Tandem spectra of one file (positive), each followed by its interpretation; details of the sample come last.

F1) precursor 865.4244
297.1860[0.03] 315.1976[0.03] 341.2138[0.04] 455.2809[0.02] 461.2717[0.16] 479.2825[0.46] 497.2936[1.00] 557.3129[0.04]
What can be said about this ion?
C44H65O17+; most likely C44H64O17 as [M+H]+. No structure assigned.

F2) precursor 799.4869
135.1169[0.03] 161.1332[0.03] 179.1439[0.13](C12H19O+) 189.1638[0.03] 199.1485[0.03] 217.1594[0.02] 287.2380[0.04] 305.2497[0.59](C20H33O2+) 411.3640[0.02] 421.3478[0.10](C30H45O+) 439.3599[0.37](C30H47O2+) 457.3707[1.00](C30H49O3+) 475.3809[0.61](C30H51O4+) 637.4345[0.31](C36H61O9+) 799.4851[0.05](C42H71O14+ (precursor))
Which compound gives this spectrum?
Ion formula probably C42H71O14+. Likely class: Steroids and steroid derivatives. (p = 0.73).
Ranked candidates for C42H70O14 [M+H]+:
  CC(CCC(OC1OC(COC2OC(CO)C(O)C(O)C2O)C(O)C(O)C1O)C(C)(C)O)C1CCC2(C)C3CC=C4C(CCC(O)C4(C)C)C3(C)C(=O)CC12C 14%
  CC(CCC(OC1OC(CO)C(O)C(O)C1OC1OC(CO)C(O)C(O)C1O)C(C)(C)O)C1CCC2(C)C3CC=C4C(CCC(O)C4(C)C)C3(C)C(=O)CC12C 5%
  other 81%

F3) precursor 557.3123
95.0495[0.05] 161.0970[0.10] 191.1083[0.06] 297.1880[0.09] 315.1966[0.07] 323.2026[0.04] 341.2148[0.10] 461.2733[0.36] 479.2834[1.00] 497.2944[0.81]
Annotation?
The ion is C32H45O8+.

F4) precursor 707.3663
113.0959[0.16](C7H13O+) 149.0964[0.11](C10H13O+) 175.1122[0.06](C12H15O+) 299.2023[0.17](C20H27O2+) 317.2137[0.41] 335.2234[0.61](C20H31O4+) 449.2716[0.09](C29H37O4+) 467.2821[0.37](C29H39O5+) 485.2916[1.00](C29H41O6+) 647.3456[0.59](C35H51O11+ loss of C2H4O2) 707.3636[0.11](C37H55O13+ (precursor))
Annotation?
Ion formula probably C37H55O13+. (p = 0.65).
Ranked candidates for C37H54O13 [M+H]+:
  CC(=O)OC(C)(C)CCC(=O)C(C)(O)C1C(O)CC2(C)C3CC=C4C(C)=C(OC5OC(CO)C(O)C(O)C5O)C(=O)CC4C3(C)C(=O)CC12C 30%
  CC(=O)OC(C)(C)CCC(=O)C(C)(O)C1C(O)CC2(C)C3CCc4c(cc(OC5OC(CO)C(O)C(O)C5O)c(O)c4C)C3(C)C(=O)CC12C 14%
  other 56%

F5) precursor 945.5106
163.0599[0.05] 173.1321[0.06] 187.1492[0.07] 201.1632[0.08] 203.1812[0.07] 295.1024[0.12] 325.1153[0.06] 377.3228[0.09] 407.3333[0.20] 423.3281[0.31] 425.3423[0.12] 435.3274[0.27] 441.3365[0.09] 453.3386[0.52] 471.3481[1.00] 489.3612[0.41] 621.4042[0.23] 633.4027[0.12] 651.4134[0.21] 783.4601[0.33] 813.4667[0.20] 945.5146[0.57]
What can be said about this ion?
Mass differences fit C5H8O4 to 813.4667, C6H10O5 to 783.4601, C12H20O10 to 621.4042. Fragments with one fitting formula: 173.1321 C13H17+.

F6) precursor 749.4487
189.1645[0.06](C14H21+) 201.1651[0.06](C15H21+) 295.1047[0.07] 389.3236[0.05] 407.3338[0.05] 419.3319[0.28](C30H43O+) 437.3432[1.00](C30H45O2+) 455.3529[0.48](C30H47O3+) 587.3971[0.06](C35H55O7+) 599.3979[0.07](C36H55O7+) 617.4045[0.33](C36H57O8+) 749.4530[0.17](C41H65O12+ (precursor))
Best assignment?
Ion formula probably C41H65O12+. Likely class: Prenol lipids. (p = 0.81).

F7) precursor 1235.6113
147.0653[0.21](C6H11O4+) 273.0963[0.27](C12H17O7+) 279.1077[0.30](C11H19O8+) 293.1227[0.32](C12H21O8+) 295.1032[0.16](C11H19O9+) 309.1187[0.48](C12H21O9+) 441.1597[0.36](C17H29O13+) 455.1756[0.25](C18H31O13+) 469.3331[0.32](C30H45O4+) 471.1703[0.21](C18H31O14+) 487.3416[0.17](C30H47O5+) 587.2170[0.17] 597.3765[0.16] 603.2133[0.31] 617.2336[0.22] 633.4020[0.27] 749.2722[0.30](C29H49O22+) 765.2650[0.15](C29H49O23+) 765.4421[0.14](C41H65O13+) 911.4986[0.17](C47H75O17+) 1073.5524[0.24](C53H85O22+) 1235.6095[1.00](C59H95O27+ (precursor))
Best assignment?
C59H95O27+; most likely C59H94O27 as [M+H]+. No structure assigned. (p = 0.83).
Ranked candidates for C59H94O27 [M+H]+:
  CC1OC(OC2C(CO)OC(OCC3OC(OC(=O)C45CCC(C)(C(=O)O)CC4C4=CCC6C7(C)CCC(OC8OCC(O)C(O)C8OC8OC(C)C(O)C(O)C8O)C(C)(C)C7CCC6(C)C4(C)CC5)C(O)C(O)C3O)C(O)C2O)C(O)C(O)C1O 24%
  other 76%

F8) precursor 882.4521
341.2148[0.02] 461.2722[0.12](C33H35NO+•) 479.2821[0.33] 497.2929[1.00](C30H41O6+) 557.3159[0.04] 607.3255[0.02] 882.4568[0.26](C44H68NO17+ (precursor))
Best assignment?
Ion formula probably C44H68NO17+. Likely class: Steroids and steroid derivatives. (p = 0.72).

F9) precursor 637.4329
119.0853[0.02] 121.1006[0.03] 127.1119[0.03] 135.1173[0.06](C10H15+) 147.1165[0.02] 161.1334[0.06](C12H17+) 175.1489[0.03] 177.1276[0.02] 179.1437[0.18](C12H19O+) 189.1642[0.07](C14H21+) 199.1489[0.04](C15H19+) 201.1632[0.03] 217.1601[0.03] 287.2396[0.06] 305.2496[0.80](C20H33O2+) 411.3647[0.03] 421.3482[0.13] 439.3604[0.46] 457.3709[1.00](C30H49O3+) 475.3808[0.34](C30H51O4+) 637.4341[0.09](C36H61O9+ (precursor))
Best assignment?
C36H61O9+; most likely C36H60O9 as [M+H]+. No structure assigned. (p = 0.71).
Ranked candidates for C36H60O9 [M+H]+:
  Cabenoside D, CC(CCC(O)C(C)(C)O)C1CCC2(C)C3CC=C4C(CCC(OC5OC(CO)C(O)C(O)C5O)C4(C)C)C3(C)C(=O)CC12C 15%
  11-oxomogroside ia1, CC(CCC(OC1OC(CO)C(O)C(O)C1O)C(C)(C)O)C1CCC2(C)C3CC=C4C(CCC(O)C4(C)C)C3(C)C(=O)CC12C 10%
  Bryonioside a, CC(CCC(O)C(C)(C)OC1OC(CO)C(O)C(O)C1O)C1CCC2(C)C3CC=C4C(CCC(O)C4(C)C)C3(C)C(=O)CC12C 9%
  other 66%

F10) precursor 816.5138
179.1438[0.11](C12H19O+) 305.2478[0.47](C20H33O2+) 421.3476[0.08](C30H45O+) 439.3585[0.36](C30H47O2+) 457.3693[1.00](C30H49O3+) 475.3812[0.66](C30H51O4+) 637.4335[0.44](C36H61O9+) 799.4824[0.05](C42H71O14+ loss of NH3) 816.5124[0.59](C42H74NO14+ (precursor))
Annotation?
Ion formula probably C42H74NO14+. (p = 0.81).
Ranked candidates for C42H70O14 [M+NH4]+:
  CC(CCC(OC1OC(COC2OC(CO)C(O)C(O)C2O)C(O)C(O)C1O)C(C)(C)O)C1CCC2(C)C3CC=C4C(CCC(O)C4(C)C)C3(C)C(=O)CC12C 30%
  CC(CCC(O)C(C)(C)O)C1CCC2(C)C3CC=C4C(CCC(OC5OC(COC6OC(CO)C(O)C(O)C6O)C(O)C(O)C5O)C4(C)C)C3(C)C(=O)CC12C (in silico) 3%
  other 67%

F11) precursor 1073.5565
129.0545[0.25](C6H9O3+) 147.0647[0.46](C6H11O4+) 225.0749[0.14] 243.0847[0.23] 273.0981[0.42](C12H17O7+) 279.1080[0.96](C11H19O8+) 295.1041[0.31](C11H19O9+) 309.1181[0.94](C12H21O9+) 405.1378[0.20] 407.3308[0.20](C29H43O+) 425.3384[0.23] 435.3239[0.20] 441.1607[1.00](C17H29O13+) 453.3363[0.79](C30H45O3+) 455.3543[0.15](C30H47O3+) 471.1707[0.30](C18H31O14+) 471.3503[0.46](C30H47O4+) 599.3972[0.14](C36H55O7+) 603.2160[0.81](C23H39O18+) 617.4022[0.22] 911.5068[0.29] 1073.5518[0.77](C53H85O22+ (precursor))
What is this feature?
C53H85O22+; most likely C53H84O22 as [M+H]+. No structure assigned. Likely class: Prenol lipids. (p = 0.87).

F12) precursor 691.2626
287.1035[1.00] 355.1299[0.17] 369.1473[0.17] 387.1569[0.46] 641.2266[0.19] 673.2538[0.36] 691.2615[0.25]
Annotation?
Candidate ion formulas, none certain: C38H40N2NaO9+ (100% of fragment height); C35H39N4O11+ (100% of fragment height). Mass differences fit H2O to 673.2538.

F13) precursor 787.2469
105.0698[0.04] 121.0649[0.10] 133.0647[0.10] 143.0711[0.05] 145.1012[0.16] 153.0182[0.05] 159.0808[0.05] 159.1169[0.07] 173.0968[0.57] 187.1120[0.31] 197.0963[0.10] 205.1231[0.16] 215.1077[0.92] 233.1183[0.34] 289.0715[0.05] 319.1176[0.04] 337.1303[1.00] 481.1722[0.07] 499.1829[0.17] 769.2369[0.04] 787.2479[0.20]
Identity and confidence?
Fragments with one fitting formula: 159.1169 C12H15+, 145.1012 C11H13+.

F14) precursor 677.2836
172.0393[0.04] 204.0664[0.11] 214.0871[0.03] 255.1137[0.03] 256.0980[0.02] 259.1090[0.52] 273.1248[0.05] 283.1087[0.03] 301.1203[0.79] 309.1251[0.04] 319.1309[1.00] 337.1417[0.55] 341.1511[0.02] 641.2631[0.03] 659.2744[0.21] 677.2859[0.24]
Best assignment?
Candidate ion formulas, none certain: C35H41N4O10+ (98% of fragment height). Mass differences fit H2O to 659.2744.

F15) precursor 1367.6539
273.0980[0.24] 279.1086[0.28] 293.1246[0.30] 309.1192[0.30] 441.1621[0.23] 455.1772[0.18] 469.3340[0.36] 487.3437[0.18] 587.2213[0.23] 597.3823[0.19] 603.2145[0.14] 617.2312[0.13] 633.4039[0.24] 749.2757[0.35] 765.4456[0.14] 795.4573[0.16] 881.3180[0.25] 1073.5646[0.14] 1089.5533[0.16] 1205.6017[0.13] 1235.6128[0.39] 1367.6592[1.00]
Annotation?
Mass differences fit C5H8O4 to 1235.6128, C6H10O5 to 1205.6017.

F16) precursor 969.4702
54.0093[0.42] 68.0121[0.06] 455.3515[0.03] 497.1129[0.03] 560.3102[0.03] 593.1276[0.06] 659.2704[0.09](C32H44NaO13+) 660.2740[0.04] 677.2809[0.09](C32H46NaO14+) 678.2847[0.04] 685.3899[0.03] 700.4050[0.03] 703.4034[0.11] 704.4069[0.04] 721.4157[0.20] 722.4191[0.09] 737.4096[0.04] 933.4470[0.03] 951.4589[0.20](C46H72NaO19+ loss of H2O) 952.4622[0.11](C46H73NaO19+•) 953.4641[0.04] 969.4706[1.00](C46H74NaO20+ (precursor))
Which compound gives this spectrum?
Ion formula probably C46H74NaO20+. (p = 0.80).

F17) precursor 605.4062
119.0850[0.10](C9H11+) 133.1006[0.09](C10H13+) 135.1164[0.06](C10H15+) 145.1014[0.07](C11H13+) 147.1174[0.09](C11H15+) 149.1323[0.06](C11H17+) 159.1170[0.11](C12H15+) 161.1331[0.08](C12H17+) 163.1480[0.08](C12H19+) 187.1479[0.10](C14H19+) 189.1636[0.29](C14H21+) 201.1640[0.19](C15H21+) 203.1794[0.16](C15H23+) 207.1747[0.31](C14H23O+) 215.1803[0.09](C16H23+) 391.3360[0.08](C29H43+) 409.3462[0.17](C29H45O+) 419.3313[0.14] 425.3413[0.08](C29H45O2+) 437.3408[1.00](C30H45O2+) 455.3519[0.62](C30H47O3+) 605.4069[0.09](C35H57O8+ (precursor))
Identity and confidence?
Tentatively Cauloside A, CC1(C)CCC2(C(=O)O)CCC3(C)C(=CCC4C5(C)CCC(OC6OCC(O)C(O)C6O)C(C)(CO)C5CCC43C)C2C1 or a related isomer (C35H56O8, [M+H]+). Likely class: Prenol lipids. (p = 0.51).
Ranked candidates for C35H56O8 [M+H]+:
  Cauloside A, CC1(C)CCC2(C(=O)O)CCC3(C)C(=CCC4C5(C)CCC(OC6OCC(O)C(O)C6O)C(C)(CO)C5CCC43C)C2C1 18%
  CC1(C)CCC2(C(=O)O)CCC3(C)C(=CCC4C5(C)CCC(OC6OC(CO)C(O)C6O)C(C)(CO)C5CCC43C)C2C1 10%
  other 72%

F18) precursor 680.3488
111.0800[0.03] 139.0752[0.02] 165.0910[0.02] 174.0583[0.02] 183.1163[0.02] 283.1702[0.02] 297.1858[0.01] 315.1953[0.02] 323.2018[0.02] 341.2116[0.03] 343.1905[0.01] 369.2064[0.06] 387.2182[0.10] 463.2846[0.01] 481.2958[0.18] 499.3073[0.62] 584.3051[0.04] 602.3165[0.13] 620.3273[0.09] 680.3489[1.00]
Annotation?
Candidate ion formulas, none certain: C35H54NO10S+ (100% of fragment height). Mass differences fit C2H4O2 to 620.3273.

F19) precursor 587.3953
189.1640[0.24](C14H21+) 201.1656[0.18] 419.3330[0.23](C30H43O+) 437.3444[1.00](C30H45O2+) 455.3551[0.94](C30H47O3+) 587.4000[0.41](C35H55O7+ (precursor))
What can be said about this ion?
C35H55O7+; most likely C35H54O7 as [M+H]+. No structure assigned. Likely class: Prenol lipids. (p = 0.71).

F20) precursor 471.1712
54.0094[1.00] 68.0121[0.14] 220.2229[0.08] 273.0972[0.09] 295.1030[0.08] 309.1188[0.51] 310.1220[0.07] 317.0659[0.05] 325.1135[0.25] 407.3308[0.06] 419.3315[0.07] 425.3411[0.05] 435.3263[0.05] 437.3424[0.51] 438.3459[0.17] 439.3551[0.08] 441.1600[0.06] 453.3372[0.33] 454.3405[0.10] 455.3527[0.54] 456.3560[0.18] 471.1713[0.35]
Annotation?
Mass differences fit C6H10O4 to 325.1135, C6H10O5 to 309.1188.

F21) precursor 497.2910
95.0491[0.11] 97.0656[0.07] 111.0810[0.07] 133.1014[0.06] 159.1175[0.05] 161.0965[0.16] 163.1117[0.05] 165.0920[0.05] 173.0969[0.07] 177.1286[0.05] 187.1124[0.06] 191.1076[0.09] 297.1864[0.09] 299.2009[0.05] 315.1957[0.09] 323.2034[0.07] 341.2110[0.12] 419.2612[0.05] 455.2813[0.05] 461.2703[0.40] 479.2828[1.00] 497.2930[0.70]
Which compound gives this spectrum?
The ion is C30H41O6+. Possibly formed in the source.

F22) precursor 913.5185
189.1642[0.10](C14H21+) 203.1786[0.09] 279.1060[0.10] 391.3382[0.10](C29H43+) 409.3466[0.28](C29H45O+) 437.3419[1.00](C30H45O2+) 455.3532[0.98](C30H47O3+) 605.4089[0.11](C35H57O8+) 619.4235[0.20](C36H59O8+) 751.4648[0.18](C41H67O12+) 781.4720[0.11](C42H69O13+) 913.5187[0.30](C47H77O17+ (precursor))
Best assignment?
Tentatively CC1OC(OC(=O)C23CCC(C)(C)CC2C2=CCC4C5(C)CCC(OC6OC(CO)C(O)C(O)C6OC6OC(CO)C(O)C6O)C(C)(CO)C5CCC4(C)C2(C)CC3)C(O)C(O)C1O or a related isomer (C47H76O17, [M+H]+). Likely class: Prenol lipids. (p = 0.52).
Ranked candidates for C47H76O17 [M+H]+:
  CC1OC(OC2CCC3(C)C(CCC4(C)C3CC=C3C5CC(C)(C)CCC5(C(=O)OC5OC(CO)C(O)C(O)C5O)CCC34C)C2(C)CO)C(O)C(OC2OCC(O)C(O)C2O)C1O 12%
  CC1OC(OC(=O)C23CCC(C)(C)CC2C2=CCC4C5(C)CCC(OC6OC(CO)C(O)C(O)C6OC6OC(CO)C(O)C6O)C(C)(CO)C5CCC4(C)C2(C)CC3)C(O)C(O)C1O 9%
  other 79%
